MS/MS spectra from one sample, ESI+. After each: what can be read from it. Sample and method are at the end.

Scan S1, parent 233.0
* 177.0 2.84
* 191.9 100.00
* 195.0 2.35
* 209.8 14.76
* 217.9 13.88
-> Reads as inorganic or metal-containing ion. Estimated probability 0.80. It comes off at 7.8 min. Energy setting: 35.

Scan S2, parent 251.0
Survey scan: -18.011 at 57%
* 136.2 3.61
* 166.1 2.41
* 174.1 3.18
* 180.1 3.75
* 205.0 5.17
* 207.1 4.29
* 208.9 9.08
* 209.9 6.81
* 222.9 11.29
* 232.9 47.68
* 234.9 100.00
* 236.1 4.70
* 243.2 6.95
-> Reads as inorganic or metal-containing ion. Estimated probability 0.65. It comes off at 7.9 min. Energy setting: 35.

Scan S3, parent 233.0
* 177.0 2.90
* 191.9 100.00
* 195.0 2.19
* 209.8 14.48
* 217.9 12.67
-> Reads as inorganic or metal-containing ion. Estimated probability 0.65. It comes off at 8.0 min. Energy setting: 35.

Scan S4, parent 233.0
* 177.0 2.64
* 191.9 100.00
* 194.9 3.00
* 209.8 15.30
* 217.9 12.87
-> Reads as inorganic or metal-containing ion. Estimated probability 0.65. It comes off at 8.1 min. Energy setting: 35.

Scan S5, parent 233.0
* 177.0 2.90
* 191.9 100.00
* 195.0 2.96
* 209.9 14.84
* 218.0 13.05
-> Reads as inorganic or metal-containing ion. This scan alone may not settle the call. Estimated probability 0.78. It comes off at 8.1 min. Energy setting: 35.

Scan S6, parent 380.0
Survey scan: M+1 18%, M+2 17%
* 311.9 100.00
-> Reads as inorganic or metal-containing ion. This scan alone may not settle the call. Estimated probability 0.78. It comes off at 8.1 min. Energy setting: 35.

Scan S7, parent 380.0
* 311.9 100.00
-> Reads as inorganic or metal-containing ion. This scan alone may not settle the call. Estimated probability 0.78. It comes off at 8.2 min. Energy setting: 35.

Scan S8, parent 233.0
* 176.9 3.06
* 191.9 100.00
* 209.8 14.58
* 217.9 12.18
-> Reads as inorganic or metal-containing ion. This scan alone may not settle the call. Estimated probability 0.78. It comes off at 8.2 min. Energy setting: 35.

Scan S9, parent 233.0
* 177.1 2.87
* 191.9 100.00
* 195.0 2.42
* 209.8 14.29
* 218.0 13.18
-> Reads as inorganic or metal-containing ion. Estimated probability 0.65. It comes off at 8.2 min. Energy setting: 35.

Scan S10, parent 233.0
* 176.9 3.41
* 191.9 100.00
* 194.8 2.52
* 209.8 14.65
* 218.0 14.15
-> Reads as inorganic or metal-containing ion. Estimated probability 0.65. It comes off at 8.2 min. Energy setting: 35.

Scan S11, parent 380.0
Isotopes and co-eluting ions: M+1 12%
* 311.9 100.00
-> Reads as inorganic or metal-containing ion. This scan alone may not settle the call. Estimated probability 0.78. It comes off at 8.3 min. Energy setting: 35.

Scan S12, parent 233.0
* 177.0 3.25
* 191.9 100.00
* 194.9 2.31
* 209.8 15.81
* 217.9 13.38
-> Reads as inorganic or metal-containing ion. Estimated probability 0.80. It comes off at 8.3 min. Energy setting: 35.

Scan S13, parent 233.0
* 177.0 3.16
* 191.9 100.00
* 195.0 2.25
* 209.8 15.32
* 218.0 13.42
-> Reads as inorganic or metal-containing ion. Estimated probability 0.80. It comes off at 8.3 min. Energy setting: 35.

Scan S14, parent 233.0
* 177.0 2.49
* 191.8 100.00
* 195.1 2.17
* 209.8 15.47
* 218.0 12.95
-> Reads as inorganic or metal-containing ion. Estimated probability 0.65. It comes off at 8.3 min. Energy setting: 35.

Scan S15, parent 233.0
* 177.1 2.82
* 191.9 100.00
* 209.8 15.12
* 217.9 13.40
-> Reads as inorganic or metal-containing ion. Estimated probability 0.65. It comes off at 8.4 min. Energy setting: 35.

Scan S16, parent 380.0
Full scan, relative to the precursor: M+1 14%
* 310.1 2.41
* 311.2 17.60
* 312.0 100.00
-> Reads as inorganic or metal-containing ion. This scan alone may not settle the call. Estimated probability 0.78. It comes off at 8.4 min. Energy setting: 35.

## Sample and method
MS platform: LTQ-FT (Thermo Fisher Scientific)
Sample: blank or medium control
Dataset: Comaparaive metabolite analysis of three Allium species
